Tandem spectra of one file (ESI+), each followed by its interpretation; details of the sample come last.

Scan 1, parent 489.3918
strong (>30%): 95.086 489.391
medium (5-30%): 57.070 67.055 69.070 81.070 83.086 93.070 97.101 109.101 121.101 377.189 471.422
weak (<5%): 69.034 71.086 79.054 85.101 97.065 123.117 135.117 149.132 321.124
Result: Best ion formula, uncertain: C29H54NaO4+. Observed at 9.2 min.
Fragment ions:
- 489.391: precursor
- 149.132: C11H17+
- 135.117: C10H15+
- 123.117: C9H15+
- 121.101: C9H13+
- 109.101: C8H13+
- 97.101: C7H13+
- 97.065: C6H9O+
- 95.086: C7H11+
- 93.070: C7H9+
- 85.101: C6H13+
- 83.086: C6H11+
- 81.070: C6H9+
- 79.054: C6H7+
- 71.086: C5H11+
- 69.070: C5H9+
- 69.034: C4H5O+
- 67.055: C5H7+
- 57.070: C4H9+

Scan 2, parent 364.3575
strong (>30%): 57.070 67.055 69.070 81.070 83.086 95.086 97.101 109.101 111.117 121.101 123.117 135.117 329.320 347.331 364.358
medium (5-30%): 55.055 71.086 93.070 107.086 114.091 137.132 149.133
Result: Ion C24H46NO+, likely [M+H]+ of C24H45NO; structure open. Observed at 9.2 min.
Fragment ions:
- 364.358: precursor
- 347.331: C24H43O+ (loss of NH3)
- 329.320: C24H41+ (loss of H2O + NH3)
- 149.133: C11H17+
- 137.132: C10H17+
- 135.117: C10H15+
- 123.117: C9H15+
- 121.101: C9H13+
- 114.091: C6H12NO+
- 111.117: C8H15+
- 109.101: C8H13+
- 107.086: C8H11+
- 97.101: C7H13+
- 95.086: C7H11+
- 93.070: C7H9+
- 83.086: C6H11+
- 81.070: C6H9+
- 71.086: C5H11+
- 69.070: C5H9+
- 67.055: C5H7+
- 57.070: C4H9+
- 55.055: C4H7+

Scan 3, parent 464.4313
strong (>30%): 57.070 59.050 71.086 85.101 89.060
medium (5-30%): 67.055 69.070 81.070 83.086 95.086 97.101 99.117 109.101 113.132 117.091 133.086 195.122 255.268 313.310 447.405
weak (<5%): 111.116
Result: [M+NH4]+ of C26H54O5; a weak lead is 2-[2-[2-(2-octadecoxyethoxy)ethoxy]ethoxy]ethanol, CCCCCCCCCCCCCCCCCCOCCOCCOCCOCCO or something close to it. Class: Organooxygen compounds. Observed at 9.3 min.
Fragment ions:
- 447.405: C26H55O5+ (loss of NH3)
- 255.268: C17H35O+
- 195.122: C8H19O5+
- 117.091: C6H13O2+
- 113.132: C8H17+
- 111.116: C8H15+
- 109.101: C8H13+
- 99.117: C7H15+
- 97.101: C7H13+
- 95.086: C7H11+
- 85.101: C6H13+
- 83.086: C6H11+
- 81.070: C6H9+
- 71.086: C5H11+
- 69.070: C5H9+
- 67.055: C5H7+
- 59.050: C3H7O+
- 57.070: C4H9+
Ranked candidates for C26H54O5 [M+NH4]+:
- 2-[2-[2-(2-octadecoxyethoxy)ethoxy]ethoxy]ethanol, CCCCCCCCCCCCCCCCCCOCCOCCOCCOCCO: 42%
- none of these: 58%

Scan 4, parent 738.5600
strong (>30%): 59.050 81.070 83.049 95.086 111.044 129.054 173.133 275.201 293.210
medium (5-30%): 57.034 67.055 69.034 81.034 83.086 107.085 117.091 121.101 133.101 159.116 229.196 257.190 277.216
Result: Low-mass fragments fit 173.133 C13H17+, 133.101 C10H13+, 129.054 C6H9O3+, 121.101 C9H13+, 117.091 C6H13O2+, 111.044 C6H7O2+, 107.085 C8H11+, 95.086 C7H11+, 83.086 C6H11+, 83.049 C5H7O+, 81.070 C6H9+, 81.034 C5H5O+, 69.034 C4H5O+, 67.055 C5H7+, 59.050 C3H7O+, 57.034 C3H5O+. No confident formula. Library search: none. Observed at 9.2 min.

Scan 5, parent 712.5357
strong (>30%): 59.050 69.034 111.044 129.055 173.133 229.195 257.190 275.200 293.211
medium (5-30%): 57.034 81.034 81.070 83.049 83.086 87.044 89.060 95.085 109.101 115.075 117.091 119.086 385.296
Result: Formula candidates: C40H74NO9+, score 0.86. If right, neutral C40H73NO9, [M+H]+. Under C40H74NO9+: peaks explained: 385.296 C22H41O5+, 293.211 C18H29O3+, 275.200 C18H27O2+, 257.190 C18H25O+, 229.195 C17H25+, 173.133 C13H17+, 129.055 C6H9O3+, 119.086 C9H11+, 117.091 C6H13O2+, 115.075 C6H11O2+, 111.044 C6H7O2+, 109.101 C8H13+, 95.085 C7H11+, 87.044 C4H7O2+, 83.086 C6H11+, 83.049 C5H7O+, 81.070 C6H9+, 81.034 C5H5O+, 69.034 C4H5O+, 59.050 C3H7O+, 57.034 C3H5O+. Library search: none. Observed at 9.2 min.

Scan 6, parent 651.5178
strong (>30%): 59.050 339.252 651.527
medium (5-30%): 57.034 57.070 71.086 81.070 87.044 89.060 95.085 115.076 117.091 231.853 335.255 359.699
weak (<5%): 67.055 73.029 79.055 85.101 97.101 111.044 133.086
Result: Formula candidates: C39H71O7+, score 0.75. If right, neutral C39H70O7, [M+H]+. Under C39H71O7+: main product ions: 339.252 C20H35O4+, 117.091 C6H13O2+, 115.076 C6H11O2+, 111.044 C6H7O2+, 97.101 C7H13+, 95.085 C7H11+, 87.044 C4H7O2+, 85.101 C6H13+, 81.070 C6H9+, 79.055 C6H7+, 73.029 C3H5O2+, 71.086 C5H11+, 67.055 C5H7+, 59.050 C3H7O+, 57.070 C4H9+, 57.034 C3H5O+. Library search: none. Observed at 9.3 min.

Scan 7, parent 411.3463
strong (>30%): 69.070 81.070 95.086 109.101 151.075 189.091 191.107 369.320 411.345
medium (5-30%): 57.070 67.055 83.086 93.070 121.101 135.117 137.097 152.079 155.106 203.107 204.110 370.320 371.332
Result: Ion C25H47O4+, likely [M+H]+ of C25H46O4; structure open. A better scan would help confirm this. Observed at 9.2 min.
Fragment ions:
- 411.345: precursor
- 191.107: C12H15O2+
- 155.106: C9H15O2+
- 151.075: C9H11O2+
- 137.097: C9H13O+
- 135.117: C10H15+
- 121.101: C9H13+
- 109.101: C8H13+
- 95.086: C7H11+
- 93.070: C7H9+
- 83.086: C6H11+
- 81.070: C6H9+
- 69.070: C5H9+
- 67.055: C5H7+
- 57.070: C4H9+

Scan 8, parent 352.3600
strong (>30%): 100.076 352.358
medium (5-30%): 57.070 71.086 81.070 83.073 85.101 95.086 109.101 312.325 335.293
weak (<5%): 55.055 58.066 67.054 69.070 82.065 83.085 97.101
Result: Low-mass fragments fit 109.101 C8H13+, 100.076 C5H10NO+, 97.101 C7H13+, 95.086 C7H11+, 85.101 C6H13+, 83.085 C6H11+, 81.070 C6H9+, 71.086 C5H11+, 69.070 C5H9+, 67.054 C5H7+, 58.066 C3H8N+, 57.070 C4H9+, 55.055 C4H7+. No confident formula. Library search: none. Observed at 9.1 min.

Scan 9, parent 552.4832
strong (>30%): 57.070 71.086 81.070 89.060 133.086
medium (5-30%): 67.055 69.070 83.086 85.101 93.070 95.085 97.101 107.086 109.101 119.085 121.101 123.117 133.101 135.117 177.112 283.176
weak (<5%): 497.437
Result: Ion C30H66NO7+, likely [M+NH4]+ of C30H62O7; structure open. Observed at 9.2 min.
Fragment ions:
- 283.176: C12H27O7+
- 135.117: C10H15+
- 133.101: C10H13+
- 123.117: C9H15+
- 121.101: C9H13+
- 119.085: C9H11+
- 109.101: C8H13+
- 107.086: C8H11+
- 97.101: C7H13+
- 95.085: C7H11+
- 93.070: C7H9+
- 85.101: C6H13+
- 83.086: C6H11+
- 81.070: C6H9+
- 71.086: C5H11+
- 69.070: C5H9+
- 67.055: C5H7+
- 57.070: C4H9+
Ranked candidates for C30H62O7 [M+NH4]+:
- CCCCCCCCCCCCCCCCCCOCCOCCOCCOCCOCCOCCO: 41%
- CCCCCCCCCCCCCCCCCCC(O)COCCOCCOCCOCCOCCO: 4%
- none of these: 55%

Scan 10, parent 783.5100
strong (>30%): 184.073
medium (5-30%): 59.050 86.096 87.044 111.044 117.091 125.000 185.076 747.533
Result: Low-mass fragments fit 117.091 C6H13O2+, 111.044 C6H7O2+, 87.044 C4H7O2+, 86.096 C5H12N+, 59.050 C3H7O+. No confident formula. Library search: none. Observed at 9.2 min.

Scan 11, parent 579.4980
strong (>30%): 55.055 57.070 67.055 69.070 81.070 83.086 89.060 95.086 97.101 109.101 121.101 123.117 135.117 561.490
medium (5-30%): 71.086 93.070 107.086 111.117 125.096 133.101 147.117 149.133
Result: Low-mass fragments fit 149.133 C11H17+, 147.117 C11H15+, 135.117 C10H15+, 133.101 C10H13+, 125.096 C8H13O+, 123.117 C9H15+, 121.101 C9H13+, 111.117 C8H15+, 109.101 C8H13+, 107.086 C8H11+, 97.101 C7H13+, 95.086 C7H11+, 93.070 C7H9+, 89.060 C4H9O2+, 83.086 C6H11+, 81.070 C6H9+, 71.086 C5H11+, 69.070 C5H9+, 67.055 C5H7+, 57.070 C4H9+, 55.055 C4H7+. No confident formula. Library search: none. Observed at 9.2 min.

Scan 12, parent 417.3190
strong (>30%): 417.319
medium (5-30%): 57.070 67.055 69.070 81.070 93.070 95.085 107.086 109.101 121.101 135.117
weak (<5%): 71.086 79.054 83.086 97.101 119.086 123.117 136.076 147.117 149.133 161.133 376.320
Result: Ion C23H45O6+, likely [M+H]+ of C23H44O6; structure open. Observed at 9.2 min.
Fragment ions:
- 417.319: precursor
- 161.133: C12H17+
- 149.133: C11H17+
- 147.117: C11H15+
- 135.117: C10H15+
- 123.117: C9H15+
- 121.101: C9H13+
- 119.086: C9H11+
- 109.101: C8H13+
- 107.086: C8H11+
- 97.101: C7H13+
- 95.085: C7H11+
- 93.070: C7H9+
- 83.086: C6H11+
- 81.070: C6H9+
- 79.054: C6H7+
- 71.086: C5H11+
- 69.070: C5H9+
- 67.055: C5H7+
- 57.070: C4H9+

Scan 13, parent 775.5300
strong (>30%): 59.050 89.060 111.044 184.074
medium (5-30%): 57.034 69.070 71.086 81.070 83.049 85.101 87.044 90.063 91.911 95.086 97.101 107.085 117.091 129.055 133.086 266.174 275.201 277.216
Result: Low-mass fragments fit 133.086 C6H13O3+, 129.055 C6H9O3+, 117.091 C6H13O2+, 111.044 C6H7O2+, 107.085 C8H11+, 97.101 C7H13+, 95.086 C7H11+, 89.060 C4H9O2+, 87.044 C4H7O2+, 85.101 C6H13+, 83.049 C5H7O+, 81.070 C6H9+, 71.086 C5H11+, 69.070 C5H9+, 59.050 C3H7O+, 57.034 C3H5O+. No confident formula. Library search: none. Observed at 9.1 min.

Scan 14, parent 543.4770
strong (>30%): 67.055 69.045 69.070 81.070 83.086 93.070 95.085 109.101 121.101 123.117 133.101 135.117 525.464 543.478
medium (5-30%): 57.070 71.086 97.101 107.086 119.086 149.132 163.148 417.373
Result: Ion formula C36H63O3+; adduct and structure open. Observed at 9.1 min.
Fragment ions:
- 543.478: precursor
- 417.373: C28H49O2+
- 163.148: C12H19+
- 149.132: C11H17+
- 135.117: C10H15+
- 133.101: C10H13+
- 123.117: C9H15+
- 121.101: C9H13+
- 119.086: C9H11+
- 109.101: C8H13+
- 107.086: C8H11+
- 97.101: C7H13+
- 95.085: C7H11+
- 93.070: C7H9+
- 83.086: C6H11+
- 81.070: C6H9+
- 71.086: C5H11+
- 69.070: C5H9+
- 67.055: C5H7+
- 57.070: C4H9+
Ranked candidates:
- CCCCCC=CCC=CCCCCCCCC(=O)OC(=O)CCCCCCCC=CCC=CCCCCC as [M+H]+: 6%
- CCCCCCC1C=CC(CCCCCCCC(=O)O)C(C=CCCCCCCCC(=O)O)C1CCCCCC as [M+H-H2O]+: 4%
- none of these: 90%

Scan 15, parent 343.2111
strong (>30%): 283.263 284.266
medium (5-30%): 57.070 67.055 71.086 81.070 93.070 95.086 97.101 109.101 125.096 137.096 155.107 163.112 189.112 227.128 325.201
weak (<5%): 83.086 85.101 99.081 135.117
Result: Ion formula C18H31O6+; adduct and structure open. Some main peaks are unassigned, so the spectrum may be mixed. Observed at 9.2 min.

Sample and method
Species: Mus musculus
Instrument: Q Exactive
Method: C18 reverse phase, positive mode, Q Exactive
Strain: C57BL/6N
Treatment: sleep deprivation
Material: serum
Extract: methanol-water (4:1)
Data set: ONR Primary - plasma
